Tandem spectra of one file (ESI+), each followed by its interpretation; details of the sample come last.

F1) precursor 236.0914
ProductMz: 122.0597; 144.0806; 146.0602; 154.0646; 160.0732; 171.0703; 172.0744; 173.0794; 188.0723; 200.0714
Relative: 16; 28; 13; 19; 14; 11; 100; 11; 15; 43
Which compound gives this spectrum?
Likely formula C12H13NO4 ([M+H]+, ion C12H14NO4+). It comes off at 1.1 min.

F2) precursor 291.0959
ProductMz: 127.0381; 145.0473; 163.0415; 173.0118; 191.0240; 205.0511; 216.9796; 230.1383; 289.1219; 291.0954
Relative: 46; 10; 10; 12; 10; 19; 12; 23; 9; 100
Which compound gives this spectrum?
No annotation. It comes off at 0.5 min.

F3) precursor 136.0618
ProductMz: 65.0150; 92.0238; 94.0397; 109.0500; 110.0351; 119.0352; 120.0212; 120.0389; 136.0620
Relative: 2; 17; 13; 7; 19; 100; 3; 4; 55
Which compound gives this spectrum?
The ion is C5H6N5+. A better scan would help confirm this. (p = 0.98). It comes off at 0.3 min.
Peak assignments: m/z 92.0238 C4H2N3+ loss of CH4N2 | m/z 94.0397 C4H4N3+ loss of CH2N2 | m/z 119.0352 C5H3N4+ loss of NH3 | m/z 136.0620 C5H6N5+ (precursor)

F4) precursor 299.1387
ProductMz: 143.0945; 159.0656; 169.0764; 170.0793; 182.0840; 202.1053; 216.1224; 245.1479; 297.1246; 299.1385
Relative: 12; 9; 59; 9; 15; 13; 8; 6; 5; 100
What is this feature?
Candidate ion formulas, none certain: C17H19N2O3+ (54% of fragment height). Top candidate: [M+H]+ of C17H18N2O3. It comes off at 3.2 min.

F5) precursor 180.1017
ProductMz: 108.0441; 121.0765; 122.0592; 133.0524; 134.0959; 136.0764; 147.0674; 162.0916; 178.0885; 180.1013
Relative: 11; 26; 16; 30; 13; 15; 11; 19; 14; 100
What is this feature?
The ion is C10H14NO2+. It comes off at 0.5 min.

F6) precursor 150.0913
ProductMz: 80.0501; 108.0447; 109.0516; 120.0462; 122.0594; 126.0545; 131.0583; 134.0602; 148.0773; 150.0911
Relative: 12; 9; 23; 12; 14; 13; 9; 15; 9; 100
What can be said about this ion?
The ion is C9H12NO+. A better scan would help confirm this. It comes off at 0.5 min.

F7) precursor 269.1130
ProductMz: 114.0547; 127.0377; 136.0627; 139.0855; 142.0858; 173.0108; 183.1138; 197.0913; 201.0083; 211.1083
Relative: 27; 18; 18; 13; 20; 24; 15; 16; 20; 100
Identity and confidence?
Best ion formula, uncertain: C12H17N2O5+. (p = 0.55). It comes off at 0.5 min.
Peak assignments: m/z 114.0547 C5H8NO2+ | m/z 136.0627 C7H8N2O+• | m/z 142.0858 C7H12NO2+ | m/z 183.1138 C9H15N2O2+ loss of C3H2O3 | m/z 197.0913 C9H13N2O3+ loss of C3H4O2 | m/z 211.1083 C10H15N2O3+ loss of C2H2O2

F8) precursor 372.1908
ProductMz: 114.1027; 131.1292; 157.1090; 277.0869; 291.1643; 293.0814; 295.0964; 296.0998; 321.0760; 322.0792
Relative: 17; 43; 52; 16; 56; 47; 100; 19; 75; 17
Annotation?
Small ions: 131.1292 C5H15N4+, 114.1027 C5H12N3+. It comes off at 3.1 min.

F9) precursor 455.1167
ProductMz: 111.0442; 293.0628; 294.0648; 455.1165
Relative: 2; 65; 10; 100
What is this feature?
Likely formula C18H24O12 ([M+Na]+, ion C18H24NaO12+). (p = 0.70). It comes off at 1.7 min.
Ranked candidates for C18H24O12 [M+Na]+: 0.30 Griselinoside, COC(=O)C1=COC(OC2OC(CO)C(O)C(O)C2O)C2C(C(=O)OC)CC(=O)C12 | 0.14 Asperulosidic acid, CC(=O)OCC1=CC(O)C2C(C(=O)O)=COC(OC3OC(CO)C(O)C(O)C3O)C12 | 0.56 other
Peak assignments: m/z 293.0628 C12H14NaO7+ | m/z 455.1165 C18H24NaO12+ (precursor)

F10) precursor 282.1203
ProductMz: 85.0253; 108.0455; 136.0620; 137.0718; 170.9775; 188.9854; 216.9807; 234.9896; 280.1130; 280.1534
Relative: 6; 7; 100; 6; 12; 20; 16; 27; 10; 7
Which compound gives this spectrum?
Likely formula C11H15N5O4 ([M+H]+, ion C11H16N5O4+). (p = 0.70). It comes off at 0.6 min.
Ranked candidates: 0.04 3'-O-Methyladenosine, COC1C(CO)OC(n2cnc3c(N)ncnc32)C1O as [M+H]+ | 0.04 5'-O-methyladenosine, COCC1OC([n+]2cnc3c(N)[nH]cnc2-3)C(O)C1O as [M]+ | 0.03 CC1(O)C(CO)OC(n2cnc3c(N)ncnc32)C1O as [M+H]+ | 0.03 2-(6-aminopurin-9-yl)-6-methyloxane-3,4,5-triol, CC1OC(n2cnc3c(N)ncnc32)C(O)C(O)C1O as [M+H]+ | 0.86 other
Peak assignments: m/z 108.0455 C6H6NO+ | m/z 136.0620 C5H6N5+ | m/z 137.0718 C7H9N2O+

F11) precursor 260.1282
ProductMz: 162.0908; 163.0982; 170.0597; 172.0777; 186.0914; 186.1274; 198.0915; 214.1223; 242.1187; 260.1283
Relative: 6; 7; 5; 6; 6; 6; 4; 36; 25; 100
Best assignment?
Likely formula C15H17NO3 ([M+H]+, ion C15H18NO3+). (p = 0.89). It comes off at 3.0 min.
Peak assignments: m/z 162.0908 C10H12NO+ loss of C5H6O2 | m/z 170.0597 C11H8NO+ loss of C4H10O2 | m/z 186.0914 C12H12NO+ loss of C3H6O2 | m/z 186.1274 C13H16N+ loss of C2H2O3 | m/z 198.0915 C13H12NO+ loss of C2H6O2 | m/z 214.1223 C14H16NO+ loss of CH2O2 | m/z 242.1187 C15H16NO2+ loss of H2O | m/z 260.1283 C15H18NO3+ (precursor)

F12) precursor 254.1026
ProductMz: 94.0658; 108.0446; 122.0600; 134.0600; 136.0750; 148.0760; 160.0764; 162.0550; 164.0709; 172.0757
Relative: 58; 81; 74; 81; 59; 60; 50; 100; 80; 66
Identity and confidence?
[M+H]+ of C12H15NO5; a weak lead is O=Cc1ccc2n1CC1(CC(O)C(CO)O1)OC2 or something close to it. (p = 0.50). It comes off at 3.0 min.
Ranked candidates for C12H15NO5 [M+H]+: 0.15 O=Cc1ccc2n1CC1(CC(O)C(CO)O1)OC2 | 0.11 O=Cc1ccc2n1CC1(CC(O)C(O)CO1)OC2 | 0.06 O=Cc1ccc2n1CC1(CC2)OC(O)C(CO)O1 | 0.68 other
Peak assignments: m/z 94.0658 C6H8N+ | m/z 108.0446 C6H6NO+ | m/z 122.0600 C7H8NO+ | m/z 134.0600 C8H8NO+ | m/z 136.0750 C8H10NO+ | m/z 148.0760 C9H10NO+ | m/z 160.0764 C10H10NO+ loss of C2H6O4 | m/z 162.0550 C9H8NO2+ loss of C3H8O3 | m/z 164.0709 C9H10NO2+ loss of C3H6O3 | m/z 172.0757 C11H10NO+ loss of CH6O4

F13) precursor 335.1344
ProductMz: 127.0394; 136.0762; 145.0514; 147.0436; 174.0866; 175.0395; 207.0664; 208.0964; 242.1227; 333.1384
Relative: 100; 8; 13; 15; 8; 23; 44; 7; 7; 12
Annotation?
Small ions: 136.0762 C8H10NO+, 127.0394 C6H7O3+. It comes off at 3.1 min.

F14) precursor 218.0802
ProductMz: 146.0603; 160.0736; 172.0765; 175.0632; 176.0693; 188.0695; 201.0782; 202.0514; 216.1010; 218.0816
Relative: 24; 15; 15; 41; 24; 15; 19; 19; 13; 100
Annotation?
The ion is C12H12NO3+. A better scan would help confirm this. It comes off at 3.1 min.

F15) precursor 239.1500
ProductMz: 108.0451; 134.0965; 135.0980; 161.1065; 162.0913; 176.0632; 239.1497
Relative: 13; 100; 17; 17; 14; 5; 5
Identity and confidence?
Small ions: 134.0965 C9H12N+, 108.0451 C6H6NO+. Candidate ion formulas, none certain: C11H19N4O2+ (63% of fragment height). It comes off at 2.1 min.

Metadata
Source given for the study: food metagenome
Acquired on: maXis
Preparation in this study: Foods extracted in ethanol; C18 reversed-phase UHPLC on a Bruker maXis Impact, positive polarity LC-MS/MS.
Extract: ethanol
Dose: 25x dilution
Method: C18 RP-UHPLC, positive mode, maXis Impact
Material: food
Project: FOOD Project - Plate 1
